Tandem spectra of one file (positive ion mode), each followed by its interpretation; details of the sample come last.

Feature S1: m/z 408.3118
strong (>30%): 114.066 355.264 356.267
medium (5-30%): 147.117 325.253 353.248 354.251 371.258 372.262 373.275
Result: Ion C24H42NO4+, likely [M+NH4]+ of C24H38O4; structure open. Class: Steroids and steroid derivatives. A better scan would help confirm this. Elutes at 3.8 min.
Annotated peaks: m/z 373.275 C24H37O3+; m/z 355.264 C24H35O2+; m/z 325.253 C23H33O+; m/z 147.117 C11H15+
Ranked candidates: CC(CCC(=O)O)C1CCC2C3C(O)CC4CC(N)CCC4(C)C3CC(O)C12C as [M+H]+ (9%); 7alpha-hydroxy-3-oxo-5beta-cholan-24-oate, CC(CCC(=O)O)C1CCC2C3C(O)CC4CC(=O)CCC4(C)C3CCC12C as [M+NH4]+ (8%); 3a,7k-chenodeoxy-cholic-acid, CC(CCC(=O)O)C1CCC2C3C(=O)CC4CC(O)CCC4(C)C3CCC12C as [M+NH4]+ (7%); 7alpha,12alpha-Dihydroxy-5beta-chol-3-en-24-oic Acid, CC(CCC(=O)O)C1CCC2C3C(O)CC4C=CCCC4(C)C3CC(O)C12C as [M+NH4]+ (4%); 12alpha-hydroxy-3-oxo-5beta-cholan-24-oate, CC(CCC(=O)O)C1CCC2C3CCC4CC(=O)CCC4(C)C3CC(O)C12C as [M+NH4]+ (3%); other (69%)

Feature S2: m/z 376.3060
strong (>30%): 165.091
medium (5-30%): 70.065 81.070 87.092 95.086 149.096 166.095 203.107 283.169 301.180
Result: Ion formula probably C20H42NO5+. Elutes at 3.8 min.
Annotated peaks: m/z 165.091 C10H13O2+; m/z 149.096 C10H13O+; m/z 95.086 C7H11+; m/z 81.070 C6H9+; m/z 70.065 C4H8N+

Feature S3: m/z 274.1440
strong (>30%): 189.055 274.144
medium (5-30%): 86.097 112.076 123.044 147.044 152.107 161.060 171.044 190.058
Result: [M+H]+ of C16H19NO3; best candidate, uncertain: O=C(C=CC=Cc1ccc(O)c(O)c1)N1CCCCC1. Class: Piperidines. Elutes at 3.9 min.
Annotated peaks: m/z 274.144 C16H20NO3+ (precursor); m/z 189.055 C11H9O3+; m/z 171.044 C11H7O2+; m/z 161.060 C10H9O2+; m/z 152.107 C9H14NO+; m/z 147.044 C9H7O2+; m/z 123.044 C7H7O2+; m/z 112.076 C6H10NO+; m/z 86.097 C5H12N+
Ranked candidates for C16H19NO3 [M+H]+: O=C(C=CC=Cc1ccc(O)c(O)c1)N1CCCCC1 (66%); other (34%)

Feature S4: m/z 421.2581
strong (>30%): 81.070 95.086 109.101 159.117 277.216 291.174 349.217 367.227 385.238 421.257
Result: Ion formula probably C24H37O6+. Elutes at 3.9 min.
Annotated peaks: m/z 421.257 C24H37O6+ (precursor); m/z 385.238 C24H33O4+; m/z 367.227 C24H31O3+; m/z 349.217 C24H29O2+; m/z 291.174 C21H23O+; m/z 277.216 C18H29O2+; m/z 159.117 C12H15+; m/z 109.101 C8H13+; m/z 95.086 C7H11+; m/z 81.070 C6H9+

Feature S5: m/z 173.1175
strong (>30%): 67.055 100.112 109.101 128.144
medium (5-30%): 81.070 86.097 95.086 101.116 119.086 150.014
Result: Neutral losses: 3 H2O to 119.086, CH2O2 + H2O to 109.101. Low-mass fragments fit 109.101 C8H13+, 100.112 C6H14N+, 95.086 C7H11+, 81.070 C6H9+, 67.055 C5H7+. Elutes at 3.9 min.

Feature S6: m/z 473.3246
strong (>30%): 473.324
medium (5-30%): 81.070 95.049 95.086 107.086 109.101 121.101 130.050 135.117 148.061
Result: Low-mass fragments fit 148.061 C5H10NO4+, 135.117 C10H15+, 130.050 C5H8NO3+, 121.101 C9H13+, 109.101 C8H13+, 107.086 C8H11+, 95.086 C7H11+, 95.049 C6H7O+, 81.070 C6H9+. Elutes at 3.9 min.

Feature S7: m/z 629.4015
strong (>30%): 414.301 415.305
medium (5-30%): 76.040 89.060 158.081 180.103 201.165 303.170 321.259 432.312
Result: Ion C32H57N2O10+, likely [M+NH4]+ of C32H53NO10; structure open. Class: Steroids and steroid derivatives. Elutes at 3.9 min.
Annotated peaks: m/z 432.312 C26H42NO4+; m/z 321.259 C24H33+; m/z 303.170 C17H23N2O3+; m/z 201.165 C15H21+; m/z 180.103 C10H14NO2+; m/z 158.081 C7H12NO3+; m/z 89.060 C4H9O2+; m/z 76.040 C2H6NO2+
Ranked candidates for C32H53NO10 [M+NH4]+: CC(CCC(=O)NCC(=O)O)C1CCC2C3C(O)CC4CC(OC5OC(CO)C(O)C(O)C5O)CCC4(C)C3CCC12C (in silico) (8%); CC(CCC(=O)NCC(=O)O)C1CCC2C3CCC4CC(OC5OC(CO)C(O)C(O)C5O)CCC4(C)C3CC(O)C12C (3%); CC(CCC(=O)NCC(=O)O)C1CCC2C3C(OC4OC(CO)C(O)C(O)C4O)CC4CC(O)CCC4(C)C3CCC12C (in silico) (3%); other (86%)

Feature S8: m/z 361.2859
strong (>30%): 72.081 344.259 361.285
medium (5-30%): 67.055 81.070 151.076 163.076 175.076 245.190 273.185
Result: Ion formula probably C22H37N2O2+. Elutes at 3.9 min.
Annotated peaks: m/z 361.285 C22H37N2O2+ (precursor); m/z 344.259 C22H34NO2+; m/z 273.185 C18H25O2+; m/z 245.190 C17H25O+; m/z 175.076 C11H11O2+; m/z 163.076 C10H11O2+; m/z 151.076 C9H11O2+; m/z 81.070 C6H9+; m/z 72.081 C4H10N+; m/z 67.055 C5H7+

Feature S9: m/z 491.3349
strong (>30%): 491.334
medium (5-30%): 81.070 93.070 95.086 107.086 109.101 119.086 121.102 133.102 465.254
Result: Ion C27H48NaO6+, likely [M+Na]+ of C27H48O6; structure open. Class: Steroids and steroid derivatives. This ion alone may not settle the call. Elutes at 3.9 min.
Annotated peaks: m/z 491.334 C27H48NaO6+ (precursor); m/z 133.102 C10H13+; m/z 121.102 C9H13+; m/z 119.086 C9H11+; m/z 109.101 C8H13+; m/z 107.086 C8H11+; m/z 95.086 C7H11+; m/z 93.070 C7H9+; m/z 81.070 C6H9+

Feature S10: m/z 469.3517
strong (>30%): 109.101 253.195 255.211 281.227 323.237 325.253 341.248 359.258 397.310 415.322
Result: Neutral losses: 3 H2O to 415.322. Low-mass fragments fit 109.101 C8H13+. Elutes at 3.9 min.

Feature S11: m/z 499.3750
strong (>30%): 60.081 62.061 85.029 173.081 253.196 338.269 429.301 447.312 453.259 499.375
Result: Ion C27H51N2O6+, likely [M+H]+ of C27H50N2O6; structure open. A better scan would help confirm this. Elutes at 4.0 min.
Annotated peaks: m/z 499.375 C27H51N2O6+ (precursor); m/z 338.269 C20H36NO3+; m/z 253.196 C19H25+; m/z 173.081 C8H13O4+; m/z 85.029 C4H5O2+; m/z 62.061 C2H8NO+; m/z 60.081 C3H10N+

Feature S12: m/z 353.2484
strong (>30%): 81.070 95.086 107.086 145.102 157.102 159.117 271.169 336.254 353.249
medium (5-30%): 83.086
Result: Ion formula C24H33O2+; adduct and structure open. Class: Steroids and steroid derivatives. Elutes at 4.0 min.
Annotated peaks: m/z 353.249 C24H33O2+ (precursor); m/z 271.169 C18H23O2+; m/z 159.117 C12H15+; m/z 157.102 C12H13+; m/z 145.102 C11H13+; m/z 107.086 C8H11+; m/z 95.086 C7H11+; m/z 83.086 C6H11+; m/z 81.070 C6H9+

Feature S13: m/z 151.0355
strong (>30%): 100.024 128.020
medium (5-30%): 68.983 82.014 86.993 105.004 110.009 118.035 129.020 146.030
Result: Likely magnesium adduct ion: MgC5H7N2O2+. Elutes at 4.0 min.

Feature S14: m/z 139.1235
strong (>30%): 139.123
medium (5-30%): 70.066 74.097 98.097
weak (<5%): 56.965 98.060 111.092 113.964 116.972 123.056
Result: Ion formula probably C8H15N2+. This spectrum alone may not be enough to confirm it. Elutes at 4.0 min.

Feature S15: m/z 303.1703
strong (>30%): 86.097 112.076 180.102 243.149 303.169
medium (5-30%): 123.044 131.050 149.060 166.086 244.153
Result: Ion C17H23N2O3+, likely [M+H]+ of C17H22N2O3; structure open. A better scan would help confirm this. Elutes at 4.0 min.
Annotated peaks: m/z 303.169 C17H23N2O3+ (precursor); m/z 243.149 C15H19N2O+; m/z 180.102 C10H14NO2+; m/z 166.086 C9H12NO2+; m/z 149.060 C9H9O2+; m/z 131.050 C9H7O+; m/z 123.044 C7H7O2+; m/z 112.076 C6H10NO+; m/z 86.097 C5H12N+
Ranked candidates for C17H22N2O3 [M+H]+: CCC1=C(C)C(=O)NC1=Cc1[nH]c(C)c(CCC(=O)O)c1C (23%); other (77%)

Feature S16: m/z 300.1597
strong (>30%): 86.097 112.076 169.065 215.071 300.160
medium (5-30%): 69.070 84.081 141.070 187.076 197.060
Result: [M+H]+ of C18H21NO3; best candidate, uncertain: O=C(C=CC=CC=Cc1ccc(O)c(O)c1)N1CCCCC1. Elutes at 4.0 min.
Annotated peaks: m/z 300.160 C18H22NO3+ (precursor); m/z 215.071 C13H11O3+; m/z 197.060 C13H9O2+; m/z 187.076 C12H11O2+; m/z 169.065 C12H9O+; m/z 141.070 C11H9+; m/z 112.076 C6H10NO+; m/z 86.097 C5H12N+; m/z 84.081 C5H10N+; m/z 69.070 C5H9+
Ranked candidates for C18H21NO3 [M+H]+: O=C(C=CC=CC=Cc1ccc(O)c(O)c1)N1CCCCC1 (56%); other (44%)

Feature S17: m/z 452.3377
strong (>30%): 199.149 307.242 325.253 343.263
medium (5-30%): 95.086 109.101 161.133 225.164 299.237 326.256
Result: Ion formula probably C26H46NO5+. Elutes at 4.0 min.
Annotated peaks: m/z 343.263 C23H35O2+; m/z 325.253 C23H33O+; m/z 307.242 C23H31+; m/z 225.164 C17H21+; m/z 199.149 C15H19+; m/z 161.133 C12H17+; m/z 109.101 C8H13+; m/z 95.086 C7H11+

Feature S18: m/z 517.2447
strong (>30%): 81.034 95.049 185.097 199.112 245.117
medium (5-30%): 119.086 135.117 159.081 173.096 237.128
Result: Ion C28H37O9+, likely [M+H]+ of C28H36O9; structure open. Elutes at 4.0 min.
Annotated peaks: m/z 245.117 C15H17O3+; m/z 237.128 C17H17O+; m/z 199.112 C14H15O+; m/z 185.097 C13H13O+; m/z 173.096 C12H13O+; m/z 159.081 C11H11O+; m/z 135.117 C10H15+; m/z 119.086 C9H11+; m/z 95.049 C6H7O+; m/z 81.034 C5H5O+

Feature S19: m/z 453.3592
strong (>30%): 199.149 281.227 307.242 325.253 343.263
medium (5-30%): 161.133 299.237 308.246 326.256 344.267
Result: Ion formula C27H49O5+; adduct and structure open. Some main peaks are unassigned, so the spectrum may be mixed. Elutes at 4.0 min.

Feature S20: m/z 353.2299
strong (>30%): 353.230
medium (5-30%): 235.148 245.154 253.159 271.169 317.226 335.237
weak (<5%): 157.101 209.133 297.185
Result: Ion formula probably C18H34NaO5+. A better scan would help confirm this. Elutes at 4.0 min.

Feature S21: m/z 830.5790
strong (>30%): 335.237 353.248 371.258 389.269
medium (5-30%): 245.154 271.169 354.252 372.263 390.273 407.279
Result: [2M+NH4]+ of C24H38O5; best candidate, uncertain: 3-alpha-7-beta-12-keto, CC(CCC(=O)O)C1CCC2C3C(O)CC4CC(O)CCC4(C)C3CC(=O)C12C. Class: Steroids and steroid derivatives. This ion alone may not settle the call. Elutes at 4.1 min.
Annotated peaks: m/z 407.279 C24H39O5+; m/z 389.269 C24H37O4+; m/z 371.258 C24H35O3+; m/z 353.248 C24H33O2+; m/z 335.237 C24H31O+; m/z 271.169 C18H23O2+; m/z 245.154 C16H21O2+

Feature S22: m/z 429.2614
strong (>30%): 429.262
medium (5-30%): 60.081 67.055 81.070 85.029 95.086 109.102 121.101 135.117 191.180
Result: Ion C24H38NaO5+, likely [M+Na]+ of C24H38O5; structure open. Elutes at 4.1 min.
Annotated peaks: m/z 429.262 C24H38NaO5+ (precursor); m/z 191.180 C14H23+; m/z 135.117 C10H15+; m/z 121.101 C9H13+; m/z 109.102 C8H13+; m/z 95.086 C7H11+; m/z 85.029 C4H5O2+; m/z 81.070 C6H9+; m/z 67.055 C5H7+
Ranked candidates for C24H38O5 [M+Na]+: 3-Dehydrocholic acid, CC(CCC(=O)O)C1CCC2C3C(O)CC4CC(=O)CCC4(C)C3CC(O)C12C (14%); Alfaprostol, COC(=O)CCCC=CCC1C(O)CC(O)C1C#CC(O)CCC1CCCCC1 (11%); 3alpha,6beta,7beta-Trihydroxy-5beta-chol-22-en-24-oic Acid, CC(C=CC(=O)O)C1CCC2C3C(O)C(O)C4CC(O)CCC4(C)C3CCC12C (5%); other (70%)

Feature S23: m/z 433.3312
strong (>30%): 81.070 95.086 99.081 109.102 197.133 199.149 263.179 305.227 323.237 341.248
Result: Ion formula C27H45O4+; adduct and structure open. Class: Steroids and steroid derivatives. Elutes at 4.1 min.
Annotated peaks: m/z 199.149 C15H19+; m/z 197.133 C15H17+; m/z 109.102 C8H13+; m/z 99.081 C6H11O+; m/z 95.086 C7H11+; m/z 81.070 C6H9+

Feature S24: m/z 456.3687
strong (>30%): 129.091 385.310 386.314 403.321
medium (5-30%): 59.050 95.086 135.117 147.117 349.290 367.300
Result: [M+NH4]+ of C26H46O5; a weak lead is CC(O)C(O)CCC(C)C1CCC2C3C(O)CC4CC(O)CCC4(C)C3CC(O)C12C or something close to it. Class: Steroids and steroid derivatives. Elutes at 4.1 min.
Annotated peaks: m/z 403.321 C26H43O3+; m/z 385.310 C26H41O2+; m/z 367.300 C26H39O+; m/z 147.117 C11H15+; m/z 135.117 C10H15+; m/z 129.091 C7H13O2+; m/z 95.086 C7H11+; m/z 59.050 C3H7O+
Ranked candidates for C26H46O5 [M+NH4]+: CC(O)C(O)CCC(C)C1CCC2C3C(O)CC4CC(O)CCC4(C)C3CC(O)C12C (22%); CC(CCC(O)CCO)C1CCC2C3C(O)CC4CC(O)CCC4(C)C3CC(O)C12C (13%); other (65%)

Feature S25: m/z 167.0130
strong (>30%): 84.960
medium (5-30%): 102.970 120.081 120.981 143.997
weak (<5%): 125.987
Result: Likely calcium adduct ion: CaC5H7N2O2+. Elutes at 4.1 min.

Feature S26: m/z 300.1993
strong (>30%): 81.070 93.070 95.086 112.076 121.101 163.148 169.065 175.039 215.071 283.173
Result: Ion formula probably C16H30NO2S+. Elutes at 4.1 min.
Annotated peaks: m/z 283.173 C16H27O2S+; m/z 163.148 C12H19+; m/z 121.101 C9H13+; m/z 112.076 C6H10NO+; m/z 95.086 C7H11+; m/z 93.070 C7H9+; m/z 81.070 C6H9+

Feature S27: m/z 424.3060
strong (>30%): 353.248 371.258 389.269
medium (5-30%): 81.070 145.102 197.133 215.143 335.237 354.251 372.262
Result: Likely 3-alpha-7-beta-12-keto, CC(CCC(=O)O)C1CCC2C3C(O)CC4CC(O)CCC4(C)C3CC(=O)C12C or a close isomer (C24H38O5, [M+NH4]+). Class: Steroids and steroid derivatives. Elutes at 4.2 min.
Annotated peaks: m/z 389.269 C24H37O4+; m/z 371.258 C24H35O3+; m/z 353.248 C24H33O2+; m/z 335.237 C24H31O+; m/z 215.143 C15H19O+; m/z 197.133 C15H17+; m/z 145.102 C11H13+; m/z 81.070 C6H9+
Ranked candidates for C24H38O5 [M+NH4]+: 3-alpha-7-beta-12-keto, CC(CCC(=O)O)C1CCC2C3C(O)CC4CC(O)CCC4(C)C3CC(=O)C12C (45%); CC(CCC(=O)O)C1CCC2C3C(=O)C(O)C4CC(O)CCC4(C)C3CCC12C (5%); 3alpha,12beta-Dihydroxy-11-oxo-5beta-cholan-24-oic Acid, CC(CCC(=O)O)C1CCC2C3CCC4CC(O)CCC4(C)C3C(=O)C(O)C12C (4%); CC(CCC(=O)O)C1CCC2C3OC(=O)CC4CC(O)CCC4(C)C3CCC12C (3%); CC(CCC(=O)O)C1CC(=O)C2C3CCC4CC(O)CCC4(C)C3CC(O)C12C (3%); other (40%)

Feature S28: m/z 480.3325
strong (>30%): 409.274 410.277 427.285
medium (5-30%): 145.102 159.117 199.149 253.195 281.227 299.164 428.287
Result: Ion C27H46NO6+, likely [M+NH4]+ of C27H42O6; structure open. Class: Steroids and steroid derivatives. Elutes at 4.2 min.
Annotated peaks: m/z 427.285 C27H39O4+; m/z 409.274 C27H37O3+; m/z 253.195 C19H25+; m/z 199.149 C15H19+; m/z 159.117 C12H15+; m/z 145.102 C11H13+

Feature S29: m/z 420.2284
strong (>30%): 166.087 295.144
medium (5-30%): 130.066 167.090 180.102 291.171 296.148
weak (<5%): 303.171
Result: Ion formula probably C25H30N3O3+. Elutes at 4.2 min.
Annotated peaks: m/z 303.171 C17H23N2O3+; m/z 295.144 C18H19N2O2+; m/z 291.171 C16H23N2O3+; m/z 180.102 C10H14NO2+; m/z 166.087 C9H12NO2+; m/z 130.066 C9H8N+

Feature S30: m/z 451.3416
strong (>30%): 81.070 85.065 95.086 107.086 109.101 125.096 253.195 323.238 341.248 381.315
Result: Ion formula probably C27H47O5+. A better scan would help confirm this. Elutes at 4.2 min.
Annotated peaks: m/z 125.096 C8H13O+; m/z 109.101 C8H13+; m/z 107.086 C8H11+; m/z 95.086 C7H11+; m/z 85.065 C5H9O+; m/z 81.070 C6H9+

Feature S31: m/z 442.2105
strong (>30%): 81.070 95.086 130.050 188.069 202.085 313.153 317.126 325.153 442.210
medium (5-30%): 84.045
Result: Ion C25H29N3NaO3+, likely [M+Na]+ of C25H29N3O3; structure open. A better scan would help confirm this. Elutes at 4.2 min.
Annotated peaks: m/z 442.210 C25H29N3NaO3+ (precursor); m/z 325.153 C17H22N2NaO3+; m/z 317.126 C18H18N2NaO2+; m/z 313.153 C16H22N2NaO3+; m/z 202.085 C10H13NNaO2+; m/z 188.069 C9H11NNaO2+; m/z 130.050 C5H8NO3+; m/z 95.086 C7H11+; m/z 84.045 C4H6NO+; m/z 81.070 C6H9+

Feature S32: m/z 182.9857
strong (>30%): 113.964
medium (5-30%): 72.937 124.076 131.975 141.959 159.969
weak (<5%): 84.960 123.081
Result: Reads as inorganic or metal-containing ion. Elutes at 4.2 min.

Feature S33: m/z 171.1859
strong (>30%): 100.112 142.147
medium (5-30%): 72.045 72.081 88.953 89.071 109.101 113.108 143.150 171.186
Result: Ion C10H23N2+, likely [M+H]+ of C10H22N2; structure open. Elutes at 4.2 min.
Annotated peaks: m/z 171.186 C10H23N2+ (precursor); m/z 113.108 C6H13N2+; m/z 100.112 C6H14N+; m/z 72.081 C4H10N+
Ranked candidates for C10H22N2 [M+H]+: N,N,N',N'-tetraethylethene-1,2-diamine, CCN(C=CN(CC)CC)CC (17%); other (83%)

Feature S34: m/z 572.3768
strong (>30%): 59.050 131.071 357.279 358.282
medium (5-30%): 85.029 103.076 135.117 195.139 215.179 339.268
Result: Ion formula C30H54NO9+; adduct and structure open. Elutes at 4.2 min.

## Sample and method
Species: Homo sapiens
Acquired on: Q Exactive
Preparation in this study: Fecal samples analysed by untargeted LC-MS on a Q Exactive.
Material: feces
Clinical group: inflammatory bowel disease
Dataset: IBD Stool Samples Metabolomics
